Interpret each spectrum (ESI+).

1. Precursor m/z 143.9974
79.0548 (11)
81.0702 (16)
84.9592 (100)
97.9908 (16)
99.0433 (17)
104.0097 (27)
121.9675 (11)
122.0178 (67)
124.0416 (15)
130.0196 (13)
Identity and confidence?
Precursor loses CH2O2 to 97.9908. Retention time: 163 s.

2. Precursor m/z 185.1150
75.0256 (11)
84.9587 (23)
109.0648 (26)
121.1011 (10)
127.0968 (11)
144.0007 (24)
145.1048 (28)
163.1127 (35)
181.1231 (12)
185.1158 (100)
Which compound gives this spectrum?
Unknown. Retention time: 165 s.

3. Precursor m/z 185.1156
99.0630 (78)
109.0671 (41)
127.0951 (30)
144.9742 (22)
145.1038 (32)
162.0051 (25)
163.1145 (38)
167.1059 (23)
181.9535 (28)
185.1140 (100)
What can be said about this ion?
Precursor loses H2O to 167.1059. Retention time: 166 s.

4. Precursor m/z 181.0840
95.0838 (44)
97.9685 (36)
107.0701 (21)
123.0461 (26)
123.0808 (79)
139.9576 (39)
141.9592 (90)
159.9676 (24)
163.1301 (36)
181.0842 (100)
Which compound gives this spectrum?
Precursor loses C3H2O3 to 95.0838. Assigned ions: 123.0808 C8H11O+, 107.0701 C4H11O3+. Best ion formula, uncertain: C8H14NaO3+. Much of the strong signal is not assigned to this ion. Retention time: 167 s.

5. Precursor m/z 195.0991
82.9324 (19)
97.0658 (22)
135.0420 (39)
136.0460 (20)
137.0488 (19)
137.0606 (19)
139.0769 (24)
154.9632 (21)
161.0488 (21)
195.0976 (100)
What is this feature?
By mass alone: 97.0658 C6H9O+. Retention time: 167 s.

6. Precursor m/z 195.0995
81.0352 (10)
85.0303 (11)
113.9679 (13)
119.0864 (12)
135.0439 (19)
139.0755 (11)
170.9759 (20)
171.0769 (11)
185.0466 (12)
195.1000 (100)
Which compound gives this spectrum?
Unassigned. Retention time: 168 s.

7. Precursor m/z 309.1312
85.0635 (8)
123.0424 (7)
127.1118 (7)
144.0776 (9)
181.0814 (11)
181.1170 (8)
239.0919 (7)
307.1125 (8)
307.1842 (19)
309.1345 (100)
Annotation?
Not annotated. Retention time: 170 s.

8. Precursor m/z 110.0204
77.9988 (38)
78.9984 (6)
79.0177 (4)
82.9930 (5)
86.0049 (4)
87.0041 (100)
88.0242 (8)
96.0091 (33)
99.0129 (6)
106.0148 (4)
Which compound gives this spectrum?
Probably not a sample metabolite as such: magnesium adduct ion, MgC2H7O2Na+. Retention time: 171 s.

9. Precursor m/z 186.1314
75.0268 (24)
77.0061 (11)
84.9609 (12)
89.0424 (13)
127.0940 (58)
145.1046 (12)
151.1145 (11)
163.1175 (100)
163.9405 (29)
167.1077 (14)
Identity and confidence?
Not annotated. Retention time: 171 s.

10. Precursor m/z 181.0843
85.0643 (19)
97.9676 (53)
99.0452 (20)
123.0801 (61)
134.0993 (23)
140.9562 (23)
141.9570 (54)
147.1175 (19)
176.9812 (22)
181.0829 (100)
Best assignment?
By mass alone: 99.0452 C5H7O2+. Retention time: 172 s.

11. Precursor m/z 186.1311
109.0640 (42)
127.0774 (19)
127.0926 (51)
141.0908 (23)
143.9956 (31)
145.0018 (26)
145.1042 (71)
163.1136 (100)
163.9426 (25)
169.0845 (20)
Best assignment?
No confident match or formula. Retention time: 172 s.

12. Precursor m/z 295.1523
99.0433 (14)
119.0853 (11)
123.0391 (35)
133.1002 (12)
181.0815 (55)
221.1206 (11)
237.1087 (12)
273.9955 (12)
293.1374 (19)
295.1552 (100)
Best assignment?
Precursor loses C6H10O5 to 133.1002. By mass alone: 119.0853 C9H11+. Retention time: 175 s.

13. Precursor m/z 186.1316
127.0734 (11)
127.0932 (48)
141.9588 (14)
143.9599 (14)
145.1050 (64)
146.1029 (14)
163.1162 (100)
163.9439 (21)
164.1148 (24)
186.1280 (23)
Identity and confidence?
No annotation. Retention time: 177 s.

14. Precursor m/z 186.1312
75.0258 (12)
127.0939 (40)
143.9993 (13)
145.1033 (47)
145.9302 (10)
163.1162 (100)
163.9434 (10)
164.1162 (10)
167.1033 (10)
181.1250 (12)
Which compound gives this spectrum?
Unknown. Retention time: 177 s.

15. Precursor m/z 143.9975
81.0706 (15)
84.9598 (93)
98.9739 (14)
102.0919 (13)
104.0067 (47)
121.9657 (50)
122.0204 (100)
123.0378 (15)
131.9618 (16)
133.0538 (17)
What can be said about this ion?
Reads as inorganic or metal-containing ion. This scan alone may not settle the call. Retention time: 178 s.

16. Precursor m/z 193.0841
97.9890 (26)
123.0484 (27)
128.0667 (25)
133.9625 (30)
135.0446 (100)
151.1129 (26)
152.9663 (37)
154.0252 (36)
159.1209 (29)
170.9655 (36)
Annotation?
Unassigned. Retention time: 178 s.

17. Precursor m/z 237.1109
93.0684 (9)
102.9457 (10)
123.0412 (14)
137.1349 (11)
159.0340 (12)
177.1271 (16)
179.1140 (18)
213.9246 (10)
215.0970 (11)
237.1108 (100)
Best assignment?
Best ion formula, uncertain: C11H18NaO4+. This scan alone may not settle the call. Retention time: 178 s.

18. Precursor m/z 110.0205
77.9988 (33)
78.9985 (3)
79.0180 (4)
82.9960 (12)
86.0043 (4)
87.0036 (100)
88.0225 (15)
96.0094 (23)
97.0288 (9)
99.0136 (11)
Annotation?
Probably not a sample metabolite as such: magnesium adduct ion, MgC2H7O2Na+. Retention time: 179 s.

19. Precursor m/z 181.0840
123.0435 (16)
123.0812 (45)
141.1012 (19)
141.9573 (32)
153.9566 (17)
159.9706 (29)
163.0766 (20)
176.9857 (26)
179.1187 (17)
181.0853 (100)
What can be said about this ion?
Best ion formula, uncertain: C8H14NaO3+. Retention time: 179 s.

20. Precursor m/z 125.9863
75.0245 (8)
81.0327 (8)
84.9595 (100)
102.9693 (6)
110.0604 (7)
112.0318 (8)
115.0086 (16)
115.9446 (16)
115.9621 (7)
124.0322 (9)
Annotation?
Reads as inorganic or metal-containing ion. This scan alone may not settle the call. Retention time: 183 s.

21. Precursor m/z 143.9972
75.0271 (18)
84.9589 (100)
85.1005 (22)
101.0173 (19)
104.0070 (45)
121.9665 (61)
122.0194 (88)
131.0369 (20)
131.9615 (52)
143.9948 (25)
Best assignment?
Reads as inorganic or metal-containing ion. This scan alone may not settle the call. Retention time: 184 s.

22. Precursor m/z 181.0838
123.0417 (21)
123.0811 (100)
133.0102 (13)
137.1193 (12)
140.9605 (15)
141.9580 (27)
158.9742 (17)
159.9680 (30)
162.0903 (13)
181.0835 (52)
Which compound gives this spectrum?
Best ion formula, uncertain: C8H14NaO3+. The call may need more than this one scan. Much of the strong signal is not assigned to this ion. Retention time: 184 s.

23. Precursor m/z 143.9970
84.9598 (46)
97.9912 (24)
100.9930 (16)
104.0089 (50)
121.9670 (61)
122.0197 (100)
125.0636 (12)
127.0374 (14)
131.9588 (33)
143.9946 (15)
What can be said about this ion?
Reads as inorganic or metal-containing ion. This scan alone may not settle the call. Retention time: 186 s.

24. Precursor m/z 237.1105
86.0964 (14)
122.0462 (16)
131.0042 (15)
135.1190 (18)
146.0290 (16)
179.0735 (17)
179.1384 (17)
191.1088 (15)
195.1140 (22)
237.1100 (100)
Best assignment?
By mass alone: 86.0964 C5H12N+. Possible markers: 86.0964 (leucine or isoleucine immonium). Retention time: 186 s.

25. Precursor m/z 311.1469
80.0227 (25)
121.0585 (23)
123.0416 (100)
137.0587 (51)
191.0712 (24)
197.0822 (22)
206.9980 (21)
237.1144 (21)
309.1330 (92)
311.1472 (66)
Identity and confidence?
Best ion formula, uncertain: C14H24NaO6+. This scan alone may not settle the call. Retention time: 187 s.

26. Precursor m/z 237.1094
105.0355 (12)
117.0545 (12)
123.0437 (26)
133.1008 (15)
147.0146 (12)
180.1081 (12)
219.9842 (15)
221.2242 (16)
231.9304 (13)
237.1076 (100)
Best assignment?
By mass alone: 117.0545 C5H9O3+. Retention time: 188 s.

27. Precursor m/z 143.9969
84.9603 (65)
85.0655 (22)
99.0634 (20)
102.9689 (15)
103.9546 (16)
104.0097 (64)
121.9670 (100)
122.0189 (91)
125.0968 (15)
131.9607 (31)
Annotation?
Reads as inorganic or metal-containing ion. Retention time: 189 s.

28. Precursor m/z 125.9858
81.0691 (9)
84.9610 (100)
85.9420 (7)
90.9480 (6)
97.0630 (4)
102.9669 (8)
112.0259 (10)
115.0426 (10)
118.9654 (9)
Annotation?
Probably not a sample metabolite as such: calcium adduct ion, CaC3H4NO2+. Retention time: 189 s.

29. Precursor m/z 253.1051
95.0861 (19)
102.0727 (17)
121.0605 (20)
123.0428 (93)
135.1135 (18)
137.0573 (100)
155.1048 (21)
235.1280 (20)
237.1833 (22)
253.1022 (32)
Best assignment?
Best ion formula, uncertain: C11H18NaO5+. The call may need more than this one scan. Retention time: 191 s.

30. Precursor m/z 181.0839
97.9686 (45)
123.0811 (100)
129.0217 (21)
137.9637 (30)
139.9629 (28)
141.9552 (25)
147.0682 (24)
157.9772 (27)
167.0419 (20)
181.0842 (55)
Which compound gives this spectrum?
No confident match or formula. Retention time: 193 s.

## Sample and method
Instrument: maXis
Study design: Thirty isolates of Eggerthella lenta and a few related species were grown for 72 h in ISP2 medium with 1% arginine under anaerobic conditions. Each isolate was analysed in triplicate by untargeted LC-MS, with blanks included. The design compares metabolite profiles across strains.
Run type: blank
Method: maXis
Project: UCSF E lenta cultures of 30 isolates
